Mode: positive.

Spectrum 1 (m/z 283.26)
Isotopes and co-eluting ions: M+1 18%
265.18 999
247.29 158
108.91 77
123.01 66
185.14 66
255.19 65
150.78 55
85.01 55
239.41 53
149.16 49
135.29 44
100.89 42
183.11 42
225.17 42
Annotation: Tentative composition C18H35O2+. This spectrum alone may not be enough to confirm it. Retention time: 100.2 min. CE 35.

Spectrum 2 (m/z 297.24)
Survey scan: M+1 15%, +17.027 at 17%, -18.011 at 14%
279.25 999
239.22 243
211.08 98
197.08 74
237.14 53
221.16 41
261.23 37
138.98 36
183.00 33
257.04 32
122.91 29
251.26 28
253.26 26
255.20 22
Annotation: Tentative composition C18H33O3+. This spectrum alone may not be enough to confirm it. Retention time: 100.2 min. CE 35.

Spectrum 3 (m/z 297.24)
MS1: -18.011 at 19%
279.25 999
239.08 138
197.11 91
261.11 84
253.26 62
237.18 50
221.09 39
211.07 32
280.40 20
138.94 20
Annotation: Tentative composition C18H33O3+. This spectrum alone may not be enough to confirm it. Retention time: 100.2 min. CE 35.

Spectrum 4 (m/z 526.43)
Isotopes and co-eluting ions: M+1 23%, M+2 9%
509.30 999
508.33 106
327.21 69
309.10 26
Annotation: Tentative composition C27H60NO8+. This spectrum alone may not be enough to confirm it. Retention time: 100.3 min. CE 35.

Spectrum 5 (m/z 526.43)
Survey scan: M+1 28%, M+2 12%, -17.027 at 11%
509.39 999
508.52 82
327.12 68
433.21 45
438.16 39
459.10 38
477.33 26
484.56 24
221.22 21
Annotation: Tentative composition C27H60NO8+. This spectrum alone may not be enough to confirm it. Retention time: 100.3 min. CE 35.

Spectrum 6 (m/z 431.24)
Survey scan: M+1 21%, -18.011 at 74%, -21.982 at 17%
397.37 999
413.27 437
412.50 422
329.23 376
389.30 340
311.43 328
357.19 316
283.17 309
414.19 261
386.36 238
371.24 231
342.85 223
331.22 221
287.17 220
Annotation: Tentative composition C25H35O6+. This spectrum alone may not be enough to confirm it. Retention time: 100.3 min. CE 35.

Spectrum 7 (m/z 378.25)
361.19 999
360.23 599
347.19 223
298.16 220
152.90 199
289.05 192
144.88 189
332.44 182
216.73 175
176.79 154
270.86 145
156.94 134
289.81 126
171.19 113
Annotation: Tentative composition C18H36NO7+. This spectrum alone may not be enough to confirm it. Retention time: 100.3 min. CE 35.

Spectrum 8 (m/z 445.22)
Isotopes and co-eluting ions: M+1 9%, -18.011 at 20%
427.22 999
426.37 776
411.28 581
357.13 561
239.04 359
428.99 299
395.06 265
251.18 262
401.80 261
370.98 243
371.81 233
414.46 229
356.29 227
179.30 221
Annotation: Tentative composition C25H33O7+. This spectrum alone may not be enough to confirm it. Retention time: 100.4 min. CE 35.

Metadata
MS platform: LTQ-FT (Thermo Fisher Scientific)
Sample metadata: blank injection
Dataset: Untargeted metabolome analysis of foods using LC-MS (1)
